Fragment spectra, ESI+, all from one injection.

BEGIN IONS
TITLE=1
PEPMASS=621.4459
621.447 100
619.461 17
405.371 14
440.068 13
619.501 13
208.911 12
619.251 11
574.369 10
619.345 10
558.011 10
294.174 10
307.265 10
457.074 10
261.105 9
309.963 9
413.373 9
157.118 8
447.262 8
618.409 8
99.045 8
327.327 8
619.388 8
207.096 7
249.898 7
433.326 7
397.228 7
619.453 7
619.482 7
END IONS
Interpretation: Tentative composition C38H62NaO5+. Another ion of the same compound would help confirm this. RT = 9.1 min

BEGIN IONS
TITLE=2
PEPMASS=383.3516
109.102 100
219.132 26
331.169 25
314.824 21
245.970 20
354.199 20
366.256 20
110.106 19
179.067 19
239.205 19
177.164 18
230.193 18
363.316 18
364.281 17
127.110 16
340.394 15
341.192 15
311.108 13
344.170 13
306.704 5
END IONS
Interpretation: Tentative composition C24H47O3+. Much of the strong signal is not assigned to this ion. RT = 7.9 min

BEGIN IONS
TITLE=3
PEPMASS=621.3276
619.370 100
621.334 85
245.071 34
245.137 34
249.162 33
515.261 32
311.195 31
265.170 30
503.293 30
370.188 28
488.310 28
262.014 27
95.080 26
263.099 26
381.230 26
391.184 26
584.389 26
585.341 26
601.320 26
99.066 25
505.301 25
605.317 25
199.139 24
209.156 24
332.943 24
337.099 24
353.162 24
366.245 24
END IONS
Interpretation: Neutral losses: HF to 601.320. No formula scored well. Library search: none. RT = 5.3 min

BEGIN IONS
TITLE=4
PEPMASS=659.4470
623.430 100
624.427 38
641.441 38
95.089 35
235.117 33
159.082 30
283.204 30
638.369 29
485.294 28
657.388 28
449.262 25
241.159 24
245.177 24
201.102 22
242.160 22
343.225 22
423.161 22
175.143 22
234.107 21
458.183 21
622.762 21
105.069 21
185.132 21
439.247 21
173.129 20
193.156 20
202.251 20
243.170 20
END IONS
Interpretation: Neutral losses: H2O to 641.441, 2 H2O to 623.430. No formula scored well. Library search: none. RT = 6.0 min

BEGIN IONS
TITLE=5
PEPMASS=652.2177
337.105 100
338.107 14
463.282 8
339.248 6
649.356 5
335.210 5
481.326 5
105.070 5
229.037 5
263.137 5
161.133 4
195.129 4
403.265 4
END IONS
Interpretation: No formula scored well. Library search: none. RT = 5.5 min

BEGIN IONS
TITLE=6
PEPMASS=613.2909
613.293 100 C29H50KO11+ (precursor)
425.183 86 C16H34KO10+ (loss of C13H16O)
263.080 67
227.130 44 C12H19O4+
227.067 40 C9H16KO4+
319.165 38 C17H28KO3+
611.356 34
151.109 34
213.111 33 C11H17O4+
611.307 32
261.142 31
95.089 30
97.105 30
204.096 30
413.277 30
595.368 30
249.153 29
105.071 29 C8H9+
335.182 29
83.066 28
176.105 28
183.119 28 C14H15+
279.252 28
211.105 27
326.244 27
426.189 27
427.251 27
456.258 27
END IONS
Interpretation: Tentative composition C29H50KO11+. Another ion of the same compound would help confirm this. RT = 5.1 min

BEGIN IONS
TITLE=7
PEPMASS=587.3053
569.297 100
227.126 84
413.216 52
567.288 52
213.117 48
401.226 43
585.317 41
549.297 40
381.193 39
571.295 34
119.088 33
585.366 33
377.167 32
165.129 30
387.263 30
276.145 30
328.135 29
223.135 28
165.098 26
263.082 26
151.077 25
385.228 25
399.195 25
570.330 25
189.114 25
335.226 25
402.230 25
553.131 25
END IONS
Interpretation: Neutral losses: H2O to 569.297. Tentative formulas, best first: C30H43N4O8+ 0.16. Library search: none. RT = 4.9 min

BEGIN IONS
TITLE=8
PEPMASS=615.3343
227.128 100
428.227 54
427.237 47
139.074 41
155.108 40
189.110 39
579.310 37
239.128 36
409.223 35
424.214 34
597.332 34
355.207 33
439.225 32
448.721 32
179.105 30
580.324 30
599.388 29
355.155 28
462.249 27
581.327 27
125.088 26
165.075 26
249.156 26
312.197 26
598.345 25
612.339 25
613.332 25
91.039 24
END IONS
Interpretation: Neutral losses: 2 H2O to 579.310. Fragments with one fitting formula: 91.039 C3H7O3+. No formula scored well. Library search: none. RT = 5.3 min

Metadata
Instrument: maXis
This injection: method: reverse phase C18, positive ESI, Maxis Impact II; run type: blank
Study: Lululemon clothes study
